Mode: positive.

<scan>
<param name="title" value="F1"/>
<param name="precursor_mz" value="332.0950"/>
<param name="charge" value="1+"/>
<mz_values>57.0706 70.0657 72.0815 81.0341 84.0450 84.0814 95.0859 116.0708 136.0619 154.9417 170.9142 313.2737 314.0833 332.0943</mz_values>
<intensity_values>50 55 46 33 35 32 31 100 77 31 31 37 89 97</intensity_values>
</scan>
[M+Na]+ of C11H19NO9; a weak lead is N-acetylneuraminate, CC(=O)NC1C(O)CC(O)(C(=O)O)OC1C(O)C(O)CO or something close to it. This scan alone may not settle the call. Confidence 0.64. Retention time: 32 s.
Fragment ions: 57.0706: C4H9+ | 70.0657: C4H8N+ | 72.0815: C4H10N+ | 81.0341: C5H5O+ | 84.0450: C4H6NO+ | 84.0814: C5H10N+ | 95.0859: C7H11+ | 116.0708: C5H10NO2+ | 332.0943: C11H19NNaO9+ (precursor)
Candidates for C11H19NO9 [M+Na]+, with the chance of each: N-acetylneuraminate, CC(=O)NC1C(O)CC(O)(C(=O)O)OC1C(O)C(O)CO (13%) | Aceneuramic acid, CC(=O)NC(C(O)CC(=O)C(=O)O)C(O)C(O)C(O)CO (3%) | not listed (84%)

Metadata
MS platform: Q Exactive
Preparation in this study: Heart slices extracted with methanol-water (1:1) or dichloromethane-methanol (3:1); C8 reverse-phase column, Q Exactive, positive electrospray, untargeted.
Method: C8 column, positive mode, Q Exactive
Run type: pooled QC
Data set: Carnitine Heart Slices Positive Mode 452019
